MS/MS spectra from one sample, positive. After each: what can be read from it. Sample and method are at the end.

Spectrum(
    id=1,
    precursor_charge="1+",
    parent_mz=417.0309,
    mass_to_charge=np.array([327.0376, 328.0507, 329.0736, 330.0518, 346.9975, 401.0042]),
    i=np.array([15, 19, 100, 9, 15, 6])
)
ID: Likely inorganic or metal-containing ion. This scan alone may not settle the call. Confidence 0.78. It comes off at 55.8 min.

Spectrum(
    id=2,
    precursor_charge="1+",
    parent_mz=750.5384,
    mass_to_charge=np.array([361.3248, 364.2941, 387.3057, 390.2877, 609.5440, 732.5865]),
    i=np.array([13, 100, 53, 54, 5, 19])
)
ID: Tentative composition C43H77NO7P+. This scan alone may not settle the call. It comes off at 55.8 min.

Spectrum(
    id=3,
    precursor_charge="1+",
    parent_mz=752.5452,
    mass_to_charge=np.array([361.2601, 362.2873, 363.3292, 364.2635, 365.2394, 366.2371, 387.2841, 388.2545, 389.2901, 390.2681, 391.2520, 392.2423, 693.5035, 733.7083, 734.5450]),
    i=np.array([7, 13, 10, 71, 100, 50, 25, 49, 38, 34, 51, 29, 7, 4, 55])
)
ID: Tentative composition C43H77NO7P+. The selected precursor is its M+2 isotope peak. It comes off at 55.8 min.

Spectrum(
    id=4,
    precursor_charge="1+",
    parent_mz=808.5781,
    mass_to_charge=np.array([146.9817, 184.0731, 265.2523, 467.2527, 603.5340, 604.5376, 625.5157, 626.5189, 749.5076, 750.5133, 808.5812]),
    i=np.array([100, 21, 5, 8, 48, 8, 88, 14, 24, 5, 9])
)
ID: Ion formula C44H84NNaO8P+; adduct and structure open. Likely class: Glycerophospholipids. Confidence 0.95. It comes off at 55.9 min.
Fragment ions: 146.9817 C2H5NaO4P+ | 265.2523 C18H33O+ | 467.2527 C23H41NaO6P+ | 603.5340 C39H71O4+ | 749.5076 C41H75NaO8P+ | 808.5812 precursor

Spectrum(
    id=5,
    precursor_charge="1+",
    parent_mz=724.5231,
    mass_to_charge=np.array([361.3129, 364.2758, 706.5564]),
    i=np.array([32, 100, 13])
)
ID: Tentative composition C41H75NO7P+. This scan alone may not settle the call. Confidence 0.82. It comes off at 56.0 min.

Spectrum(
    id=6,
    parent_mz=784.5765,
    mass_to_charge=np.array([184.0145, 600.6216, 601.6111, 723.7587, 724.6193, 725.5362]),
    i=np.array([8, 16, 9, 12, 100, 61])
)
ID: Tentative composition C44H83NO8P+. This scan alone may not settle the call. Much of the strong signal is not assigned to this ion. It comes off at 56.1 min.

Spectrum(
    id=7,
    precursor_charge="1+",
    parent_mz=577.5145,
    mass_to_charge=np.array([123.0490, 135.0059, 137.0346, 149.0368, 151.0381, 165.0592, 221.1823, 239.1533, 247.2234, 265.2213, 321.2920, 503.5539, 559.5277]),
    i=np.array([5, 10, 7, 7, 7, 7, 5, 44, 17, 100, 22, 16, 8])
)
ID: Tentative composition C37H69O4+. This scan alone may not settle the call. It comes off at 56.1 min.

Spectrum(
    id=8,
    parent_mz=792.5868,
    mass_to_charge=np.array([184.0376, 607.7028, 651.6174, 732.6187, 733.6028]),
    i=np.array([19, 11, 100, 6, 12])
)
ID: Tentative composition C46H83NO7P+. It comes off at 56.1 min.

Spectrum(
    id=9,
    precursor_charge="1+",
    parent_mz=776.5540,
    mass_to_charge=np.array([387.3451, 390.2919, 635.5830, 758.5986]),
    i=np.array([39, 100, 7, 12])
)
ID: A weak lead: PE 40:5, C45H80NO8P, [M+H-H2O]+. Confidence 0.52. It comes off at 56.2 min.
Fragment ions: 387.3451 C23H47O4+

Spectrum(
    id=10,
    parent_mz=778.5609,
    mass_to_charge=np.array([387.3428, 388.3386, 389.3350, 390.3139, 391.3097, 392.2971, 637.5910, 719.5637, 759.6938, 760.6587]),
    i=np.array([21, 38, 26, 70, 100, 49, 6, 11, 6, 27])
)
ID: Ion formula C45H79NO7P+; adduct and structure open. The selected precursor is its M+2 isotope peak. It comes off at 56.2 min.

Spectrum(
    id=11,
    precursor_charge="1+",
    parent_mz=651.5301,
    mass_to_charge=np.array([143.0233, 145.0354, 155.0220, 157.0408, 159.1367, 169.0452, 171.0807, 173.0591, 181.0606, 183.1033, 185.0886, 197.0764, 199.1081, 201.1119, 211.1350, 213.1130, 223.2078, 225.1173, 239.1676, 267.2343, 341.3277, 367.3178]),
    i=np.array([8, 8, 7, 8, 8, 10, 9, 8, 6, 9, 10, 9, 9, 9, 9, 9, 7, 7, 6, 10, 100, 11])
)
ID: Ion formula C43H71O4+; adduct and structure open. This scan alone may not settle the call. Much of the strong signal is not assigned to this ion. It comes off at 56.4 min.

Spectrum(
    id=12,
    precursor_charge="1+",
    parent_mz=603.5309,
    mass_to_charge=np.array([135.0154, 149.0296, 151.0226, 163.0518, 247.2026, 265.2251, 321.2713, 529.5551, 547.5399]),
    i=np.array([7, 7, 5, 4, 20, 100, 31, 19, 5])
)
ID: Ion formula C39H71O4+; adduct and structure open. This scan alone may not settle the call. Much of the strong signal is not assigned to this ion. It comes off at 56.5 min.

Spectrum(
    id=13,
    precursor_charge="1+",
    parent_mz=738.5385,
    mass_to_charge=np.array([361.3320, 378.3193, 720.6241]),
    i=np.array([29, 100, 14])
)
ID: Ion formula C42H77NO7P+; adduct and structure open. This scan alone may not settle the call. It comes off at 56.5 min.

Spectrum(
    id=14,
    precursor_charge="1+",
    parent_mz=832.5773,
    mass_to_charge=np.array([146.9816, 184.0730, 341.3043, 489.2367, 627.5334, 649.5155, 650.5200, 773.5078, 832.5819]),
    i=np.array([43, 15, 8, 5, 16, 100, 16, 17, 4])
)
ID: Tentative composition C46H84NNaO8P+. Likely class: Glycerophospholipids. Confidence 0.77. It comes off at 56.5 min.
Fragment ions: 146.9816 C2H5NaO4P+ | 341.3043 C21H41O3+ | 489.2367 C25H39NaO6P+ | 773.5078 C43H75NaO8P+ | 832.5819 precursor

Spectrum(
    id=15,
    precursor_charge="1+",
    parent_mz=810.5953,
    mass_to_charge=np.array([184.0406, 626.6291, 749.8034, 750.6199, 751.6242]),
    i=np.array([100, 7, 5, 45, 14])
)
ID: Tentative composition C46H85NO8P+. This scan alone may not settle the call. It comes off at 56.7 min.

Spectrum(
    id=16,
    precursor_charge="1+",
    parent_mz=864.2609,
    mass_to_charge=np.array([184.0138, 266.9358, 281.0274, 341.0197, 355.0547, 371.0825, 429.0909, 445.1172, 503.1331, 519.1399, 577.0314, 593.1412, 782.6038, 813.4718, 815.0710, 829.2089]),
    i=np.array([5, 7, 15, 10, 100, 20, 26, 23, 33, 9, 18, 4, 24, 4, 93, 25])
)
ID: Likely siloxane background ion. This scan alone may not settle the call. Confidence 0.93. It comes off at 56.7 min.

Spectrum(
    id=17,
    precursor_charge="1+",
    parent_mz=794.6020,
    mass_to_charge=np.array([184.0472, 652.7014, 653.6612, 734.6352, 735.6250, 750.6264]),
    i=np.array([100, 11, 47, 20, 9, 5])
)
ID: Tentative composition C46H85NO7P+. This scan alone may not settle the call. Much of the strong signal is not assigned to this ion. It comes off at 56.8 min.

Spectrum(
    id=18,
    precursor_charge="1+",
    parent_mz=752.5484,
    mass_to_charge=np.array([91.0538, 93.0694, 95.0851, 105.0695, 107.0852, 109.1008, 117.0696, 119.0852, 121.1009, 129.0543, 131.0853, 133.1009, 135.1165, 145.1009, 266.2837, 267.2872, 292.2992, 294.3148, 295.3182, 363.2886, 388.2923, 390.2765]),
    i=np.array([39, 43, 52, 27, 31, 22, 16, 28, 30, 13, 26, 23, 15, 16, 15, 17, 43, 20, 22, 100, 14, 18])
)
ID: Low-mass fragments fit 145.1009 C11H13+, 135.1165 C10H15+, 133.1009 C10H13+, 131.0853 C10H11+, 129.0543 C6H9O3+, 121.1009 C9H13+, 119.0852 C9H11+, 117.0696 C9H9+, 109.1008 C8H13+, 107.0852 C8H11+, 105.0695 C8H9+, 95.0851 C7H11+, 93.0694 C7H9+, 91.0538 C7H7+. Candidate ion formulas, none certain: C39H78NO12+ (score 0.50, explains 92%). It comes off at 56.9 min.

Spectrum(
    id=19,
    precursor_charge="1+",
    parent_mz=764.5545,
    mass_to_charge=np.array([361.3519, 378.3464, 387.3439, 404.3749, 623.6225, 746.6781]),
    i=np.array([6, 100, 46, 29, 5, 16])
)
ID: Ion formula C44H79NO7P+; adduct and structure open. This scan alone may not settle the call. It comes off at 57.3 min.

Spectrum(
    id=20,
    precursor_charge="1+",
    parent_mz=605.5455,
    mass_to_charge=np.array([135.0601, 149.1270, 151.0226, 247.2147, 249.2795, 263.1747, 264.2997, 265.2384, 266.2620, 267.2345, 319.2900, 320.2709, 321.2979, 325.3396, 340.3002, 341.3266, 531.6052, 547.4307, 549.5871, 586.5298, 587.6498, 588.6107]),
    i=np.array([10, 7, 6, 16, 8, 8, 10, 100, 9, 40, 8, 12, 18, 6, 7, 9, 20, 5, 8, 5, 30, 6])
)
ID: Ion formula C39H73O4+; adduct and structure open. This scan alone may not settle the call. It comes off at 57.3 min.

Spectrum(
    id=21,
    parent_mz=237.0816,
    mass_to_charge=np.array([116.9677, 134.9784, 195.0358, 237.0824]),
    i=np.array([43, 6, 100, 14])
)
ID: Reads as calcium adduct ion (CaC8H21O3S+). Confidence 0.93. It comes off at 57.3 min.

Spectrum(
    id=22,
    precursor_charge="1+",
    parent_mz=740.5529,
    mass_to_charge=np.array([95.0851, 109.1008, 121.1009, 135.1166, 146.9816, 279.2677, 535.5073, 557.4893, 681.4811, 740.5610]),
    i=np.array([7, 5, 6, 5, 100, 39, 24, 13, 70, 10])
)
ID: Ion C40H80NNaO7P+, likely [M+Na]+ of C40H80NO7P; structure open. Likely class: Glycerophospholipids. Confidence 0.88. It comes off at 57.4 min.
Fragment ions: 95.0851 C7H11+ | 109.1008 C8H13+ | 121.1009 C9H13+ | 135.1166 C10H15+ | 146.9816 C2H5NaO4P+ | 279.2677 C19H35O+ | 557.4893 C35H66NaO3+ | 681.4811 C37H71NaO7P+ | 740.5610 precursor

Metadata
Sample origin: Homo sapiens
Mass spectrometer: LTQ Orbitrap Velos
Preparation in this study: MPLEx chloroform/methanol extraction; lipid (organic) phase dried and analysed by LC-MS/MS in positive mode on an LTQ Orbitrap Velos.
Sample: material: Calu-3 2B4 cells; method: lipidomics, positive mode; time: 3 hours; treatment: MERS-CoV delta16 mutant infection
Project: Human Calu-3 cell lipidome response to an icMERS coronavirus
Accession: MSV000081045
